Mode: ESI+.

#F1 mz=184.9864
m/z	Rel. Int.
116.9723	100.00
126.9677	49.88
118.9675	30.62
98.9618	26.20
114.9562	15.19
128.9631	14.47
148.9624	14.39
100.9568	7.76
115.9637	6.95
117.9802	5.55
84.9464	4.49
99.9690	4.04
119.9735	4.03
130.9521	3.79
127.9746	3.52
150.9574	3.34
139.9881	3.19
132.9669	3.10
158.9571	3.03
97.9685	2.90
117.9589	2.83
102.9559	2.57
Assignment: Reads as inorganic or metal-containing ion. (p = 0.80). It comes off at 12.3 min.

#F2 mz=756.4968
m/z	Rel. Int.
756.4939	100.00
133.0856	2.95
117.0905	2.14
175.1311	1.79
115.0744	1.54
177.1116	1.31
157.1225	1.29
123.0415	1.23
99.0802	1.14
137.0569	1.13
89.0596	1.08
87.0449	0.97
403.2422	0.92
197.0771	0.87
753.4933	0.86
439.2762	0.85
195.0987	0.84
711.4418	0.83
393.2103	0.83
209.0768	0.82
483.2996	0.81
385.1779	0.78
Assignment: Precursor loses C2H7N to 711.4418. Small ions: 89.0596 C4H9O2+, 87.0449 C4H7O2+. Often a marker: 89.0596 (polyethylene glycol unit); isomers are possible. Formula: undetermined. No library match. It comes off at 9.6 min.

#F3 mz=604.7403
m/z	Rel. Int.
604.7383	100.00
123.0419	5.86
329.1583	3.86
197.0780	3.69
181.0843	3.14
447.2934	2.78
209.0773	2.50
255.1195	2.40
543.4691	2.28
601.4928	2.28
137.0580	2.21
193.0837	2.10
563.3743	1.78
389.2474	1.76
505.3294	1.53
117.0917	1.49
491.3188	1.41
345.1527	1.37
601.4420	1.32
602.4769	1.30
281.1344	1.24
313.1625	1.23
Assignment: Small ions: 117.0917 C6H13O2+. Formula: undetermined. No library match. It comes off at 9.8 min.

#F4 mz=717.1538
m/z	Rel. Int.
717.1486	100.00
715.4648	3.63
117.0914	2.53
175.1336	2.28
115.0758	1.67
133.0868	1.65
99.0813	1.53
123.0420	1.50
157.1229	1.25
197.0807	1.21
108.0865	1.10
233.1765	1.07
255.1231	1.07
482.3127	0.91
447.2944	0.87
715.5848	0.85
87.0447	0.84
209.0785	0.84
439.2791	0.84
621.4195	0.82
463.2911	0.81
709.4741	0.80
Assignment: Small ions: 157.1229 C9H17O2+, 133.0868 C6H13O3+, 117.0914 C6H13O2+, 115.0758 C6H11O2+, 99.0813 C6H11O+, 87.0447 C4H7O2+. Often a marker: 133.0868 (polyethylene glycol unit); isomers are possible. Formula: undetermined. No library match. It comes off at 9.9 min.

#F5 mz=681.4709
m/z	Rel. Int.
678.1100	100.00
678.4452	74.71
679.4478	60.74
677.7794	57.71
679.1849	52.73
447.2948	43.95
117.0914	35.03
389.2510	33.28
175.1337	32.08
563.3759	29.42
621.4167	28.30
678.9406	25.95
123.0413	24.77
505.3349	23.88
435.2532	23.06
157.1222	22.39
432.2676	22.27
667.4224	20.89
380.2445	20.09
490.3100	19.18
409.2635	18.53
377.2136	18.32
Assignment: Small ions: 117.0914 C6H13O2+. Formula: undetermined. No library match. It comes off at 9.8 min.

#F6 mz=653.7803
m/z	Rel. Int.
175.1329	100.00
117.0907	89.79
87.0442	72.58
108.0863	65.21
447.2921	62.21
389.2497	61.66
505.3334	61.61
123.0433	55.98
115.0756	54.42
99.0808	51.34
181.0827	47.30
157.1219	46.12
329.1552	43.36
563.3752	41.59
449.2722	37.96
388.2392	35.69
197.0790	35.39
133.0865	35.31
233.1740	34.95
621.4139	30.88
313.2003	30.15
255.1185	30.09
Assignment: Small ions: 133.0865 C6H13O3+, 115.0756 C6H11O2+, 99.0808 C6H11O+, 87.0442 C4H7O2+. Often a marker: 133.0865 (polyethylene glycol unit); isomers are possible. Formula: undetermined. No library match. It comes off at 9.8 min.

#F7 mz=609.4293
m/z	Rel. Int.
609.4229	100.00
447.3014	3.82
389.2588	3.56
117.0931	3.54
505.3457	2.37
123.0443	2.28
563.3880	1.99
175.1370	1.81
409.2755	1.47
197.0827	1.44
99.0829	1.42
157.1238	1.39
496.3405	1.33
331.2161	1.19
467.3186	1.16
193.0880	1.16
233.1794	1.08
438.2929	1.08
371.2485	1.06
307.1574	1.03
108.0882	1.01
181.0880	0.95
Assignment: Precursor loses C2H6O to 563.3880. Formula: undetermined. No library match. It comes off at 10.0 min.

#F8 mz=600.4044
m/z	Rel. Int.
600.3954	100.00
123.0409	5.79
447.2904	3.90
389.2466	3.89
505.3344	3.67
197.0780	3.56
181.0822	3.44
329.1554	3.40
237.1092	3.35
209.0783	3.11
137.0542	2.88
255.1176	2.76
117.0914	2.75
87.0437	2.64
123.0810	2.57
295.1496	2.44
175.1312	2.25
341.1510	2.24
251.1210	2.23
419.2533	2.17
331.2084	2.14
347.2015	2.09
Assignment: Small ions: 123.0810 C8H11O+, 117.0914 C6H13O2+, 87.0437 C4H7O2+. Formula: undetermined. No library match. It comes off at 9.5 min.

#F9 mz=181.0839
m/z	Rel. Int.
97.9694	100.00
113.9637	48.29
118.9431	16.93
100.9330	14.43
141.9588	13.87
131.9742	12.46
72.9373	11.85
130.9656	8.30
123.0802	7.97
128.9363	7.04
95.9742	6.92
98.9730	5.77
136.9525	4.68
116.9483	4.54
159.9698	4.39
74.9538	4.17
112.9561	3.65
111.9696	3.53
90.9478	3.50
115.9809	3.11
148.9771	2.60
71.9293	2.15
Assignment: Reads as inorganic or metal-containing ion. (p = 0.80). It comes off at 12.4 min.

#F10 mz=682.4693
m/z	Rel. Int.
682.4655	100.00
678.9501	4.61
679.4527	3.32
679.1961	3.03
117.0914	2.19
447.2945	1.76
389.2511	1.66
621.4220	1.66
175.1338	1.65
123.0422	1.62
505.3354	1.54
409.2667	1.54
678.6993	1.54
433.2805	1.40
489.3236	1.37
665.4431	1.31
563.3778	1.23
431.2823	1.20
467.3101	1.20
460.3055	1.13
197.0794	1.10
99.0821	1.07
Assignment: Precursor loses NH3 to 665.4431. Small ions: 117.0914 C6H13O2+. Formula: undetermined. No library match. It comes off at 10.5 min.

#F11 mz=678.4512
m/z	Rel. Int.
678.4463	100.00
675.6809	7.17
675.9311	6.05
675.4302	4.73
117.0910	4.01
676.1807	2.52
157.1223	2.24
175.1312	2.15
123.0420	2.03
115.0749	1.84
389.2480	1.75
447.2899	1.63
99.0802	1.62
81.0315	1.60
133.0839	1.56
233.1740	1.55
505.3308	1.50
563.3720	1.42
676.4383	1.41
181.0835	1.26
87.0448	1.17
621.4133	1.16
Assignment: Small ions: 87.0448 C4H7O2+. Formula: undetermined. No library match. It comes off at 9.6 min.

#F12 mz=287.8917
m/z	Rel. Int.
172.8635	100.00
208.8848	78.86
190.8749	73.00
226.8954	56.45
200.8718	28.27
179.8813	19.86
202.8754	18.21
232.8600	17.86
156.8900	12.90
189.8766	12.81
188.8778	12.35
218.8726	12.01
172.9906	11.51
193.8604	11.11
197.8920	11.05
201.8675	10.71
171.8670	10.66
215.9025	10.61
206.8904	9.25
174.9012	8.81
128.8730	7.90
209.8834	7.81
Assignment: Reads as inorganic or metal-containing ion. (p = 0.80). It comes off at 12.5 min.

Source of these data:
Source: Mus musculus
Acquired on: maXis
Preparation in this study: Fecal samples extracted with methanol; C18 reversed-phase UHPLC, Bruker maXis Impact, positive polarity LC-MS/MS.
Sample metadata: method: C18 RP-UHPLC, positive mode, maXis Impact; material: feces; extract: methanol
Study: SEED Mouse Fecal
